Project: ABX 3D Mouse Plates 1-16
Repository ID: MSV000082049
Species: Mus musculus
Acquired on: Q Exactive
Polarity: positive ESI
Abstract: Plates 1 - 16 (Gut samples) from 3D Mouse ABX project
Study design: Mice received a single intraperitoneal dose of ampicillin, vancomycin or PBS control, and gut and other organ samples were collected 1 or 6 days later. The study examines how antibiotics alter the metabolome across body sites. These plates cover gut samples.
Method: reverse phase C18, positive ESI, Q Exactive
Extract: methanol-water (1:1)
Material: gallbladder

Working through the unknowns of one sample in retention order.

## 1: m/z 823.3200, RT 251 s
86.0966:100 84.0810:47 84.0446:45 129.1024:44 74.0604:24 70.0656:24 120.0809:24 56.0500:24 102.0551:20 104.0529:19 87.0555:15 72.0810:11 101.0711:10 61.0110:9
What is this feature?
Fragments with one fitting formula: 129.1024 C6H13N2O+, 120.0809 C8H10N+, 102.0551 C4H8NO2+, 101.0711 C4H9N2O+, 87.0555 C3H7N2O+, 86.0966 C5H12N+, 84.0810 C5H10N+, 84.0446 C4H6NO+, 74.0604 C3H8NO+, 72.0810 C4H10N+, 70.0656 C4H8N+, 56.0500 C3H6N+.

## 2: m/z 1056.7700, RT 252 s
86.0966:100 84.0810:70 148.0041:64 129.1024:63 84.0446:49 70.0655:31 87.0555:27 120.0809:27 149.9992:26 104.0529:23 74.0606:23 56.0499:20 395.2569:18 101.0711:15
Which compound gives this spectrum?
Fragments with one fitting formula: 129.1024 C6H13N2O+, 120.0809 C8H10N+, 101.0711 C4H9N2O+, 87.0555 C3H7N2O+, 86.0966 C5H12N+, 84.0810 C5H10N+, 84.0446 C4H6NO+, 74.0606 C3H8NO+, 70.0655 C4H8N+, 56.0499 C3H6N+.

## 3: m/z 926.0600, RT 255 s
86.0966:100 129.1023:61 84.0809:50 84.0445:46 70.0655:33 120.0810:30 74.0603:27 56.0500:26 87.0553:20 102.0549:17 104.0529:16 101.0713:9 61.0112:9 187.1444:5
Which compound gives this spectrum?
Fragments with one fitting formula: 129.1023 C6H13N2O+, 120.0810 C8H10N+, 102.0549 C4H8NO2+, 101.0713 C4H9N2O+, 87.0553 C3H7N2O+, 86.0966 C5H12N+, 84.0809 C5H10N+, 84.0445 C4H6NO+, 74.0603 C3H8NO+, 70.0655 C4H8N+, 56.0500 C3H6N+.

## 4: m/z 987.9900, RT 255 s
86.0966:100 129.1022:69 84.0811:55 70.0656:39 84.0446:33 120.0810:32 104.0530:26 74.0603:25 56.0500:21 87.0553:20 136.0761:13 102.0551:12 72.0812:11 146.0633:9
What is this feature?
Fragments with one fitting formula: 136.0761 C8H10NO+, 129.1022 C6H13N2O+, 120.0810 C8H10N+, 102.0551 C4H8NO2+, 87.0553 C3H7N2O+, 86.0966 C5H12N+, 84.0811 C5H10N+, 84.0446 C4H6NO+, 74.0603 C3H8NO+, 72.0812 C4H10N+, 70.0656 C4H8N+, 56.0500 C3H6N+.

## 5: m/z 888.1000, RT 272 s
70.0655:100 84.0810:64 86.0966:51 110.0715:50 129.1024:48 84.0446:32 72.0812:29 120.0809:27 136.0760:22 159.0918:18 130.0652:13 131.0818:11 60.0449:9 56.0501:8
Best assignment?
Fragments with one fitting formula: 159.0918 C10H11N2+, 136.0760 C8H10NO+, 131.0818 C5H11N2O2+, 130.0652 C9H8N+, 129.1024 C6H13N2O+, 120.0809 C8H10N+, 110.0715 C5H8N3+, 86.0966 C5H12N+, 84.0810 C5H10N+, 84.0446 C4H6NO+, 72.0812 C4H10N+, 70.0655 C4H8N+, 60.0449 C2H6NO+, 56.0501 C3H6N+.

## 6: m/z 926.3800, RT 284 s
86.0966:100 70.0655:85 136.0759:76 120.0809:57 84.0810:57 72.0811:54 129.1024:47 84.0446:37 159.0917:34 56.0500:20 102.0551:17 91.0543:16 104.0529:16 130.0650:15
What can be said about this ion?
Fragments with one fitting formula: 159.0917 C10H11N2+, 136.0759 C8H10NO+, 130.0650 C9H8N+, 129.1024 C6H13N2O+, 120.0809 C8H10N+, 102.0551 C4H8NO2+, 91.0543 C7H7+, 86.0966 C5H12N+, 84.0810 C5H10N+, 84.0446 C4H6NO+, 72.0811 C4H10N+, 70.0655 C4H8N+, 56.0500 C3H6N+.

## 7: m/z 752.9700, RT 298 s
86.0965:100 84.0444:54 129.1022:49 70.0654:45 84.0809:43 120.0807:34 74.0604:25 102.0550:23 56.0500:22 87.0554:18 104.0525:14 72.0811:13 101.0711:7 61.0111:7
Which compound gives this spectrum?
Fragments with one fitting formula: 129.1022 C6H13N2O+, 120.0807 C8H10N+, 102.0550 C4H8NO2+, 101.0711 C4H9N2O+, 87.0554 C3H7N2O+, 86.0965 C5H12N+, 84.0809 C5H10N+, 84.0444 C4H6NO+, 74.0604 C3H8NO+, 72.0811 C4H10N+, 70.0654 C4H8N+, 56.0500 C3H6N+.

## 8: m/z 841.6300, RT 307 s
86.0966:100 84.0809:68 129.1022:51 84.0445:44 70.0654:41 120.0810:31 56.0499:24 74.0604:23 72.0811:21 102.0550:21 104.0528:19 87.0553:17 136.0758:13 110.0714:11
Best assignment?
Fragments with one fitting formula: 136.0758 C8H10NO+, 129.1022 C6H13N2O+, 120.0810 C8H10N+, 110.0714 C5H8N3+, 102.0550 C4H8NO2+, 87.0553 C3H7N2O+, 86.0966 C5H12N+, 84.0809 C5H10N+, 84.0445 C4H6NO+, 74.0604 C3H8NO+, 72.0811 C4H10N+, 70.0654 C4H8N+, 56.0499 C3H6N+.

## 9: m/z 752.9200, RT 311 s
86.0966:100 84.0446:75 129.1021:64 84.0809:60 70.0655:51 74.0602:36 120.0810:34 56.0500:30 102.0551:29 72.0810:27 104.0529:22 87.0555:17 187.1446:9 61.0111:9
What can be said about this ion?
Fragments with one fitting formula: 129.1021 C6H13N2O+, 120.0810 C8H10N+, 102.0551 C4H8NO2+, 87.0555 C3H7N2O+, 86.0966 C5H12N+, 84.0809 C5H10N+, 84.0446 C4H6NO+, 74.0602 C3H8NO+, 72.0810 C4H10N+, 70.0655 C4H8N+, 56.0500 C3H6N+.

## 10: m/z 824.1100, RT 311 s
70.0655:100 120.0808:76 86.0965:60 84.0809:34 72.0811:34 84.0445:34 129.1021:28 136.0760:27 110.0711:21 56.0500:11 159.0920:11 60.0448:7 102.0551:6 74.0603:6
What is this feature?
Fragments with one fitting formula: 159.0920 C10H11N2+, 136.0760 C8H10NO+, 129.1021 C6H13N2O+, 120.0808 C8H10N+, 110.0711 C5H8N3+, 102.0551 C4H8NO2+, 86.0965 C5H12N+, 84.0809 C5H10N+, 84.0445 C4H6NO+, 74.0603 C3H8NO+, 72.0811 C4H10N+, 70.0655 C4H8N+, 60.0448 C2H6NO+, 56.0500 C3H6N+.

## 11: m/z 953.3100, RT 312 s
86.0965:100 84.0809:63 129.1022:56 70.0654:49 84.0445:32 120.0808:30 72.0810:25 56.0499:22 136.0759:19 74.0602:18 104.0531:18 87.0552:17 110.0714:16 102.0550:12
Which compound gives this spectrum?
Fragments with one fitting formula: 136.0759 C8H10NO+, 129.1022 C6H13N2O+, 120.0808 C8H10N+, 110.0714 C5H8N3+, 102.0550 C4H8NO2+, 87.0552 C3H7N2O+, 86.0965 C5H12N+, 84.0809 C5H10N+, 84.0445 C4H6NO+, 74.0602 C3H8NO+, 72.0810 C4H10N+, 70.0654 C4H8N+, 56.0499 C3H6N+.
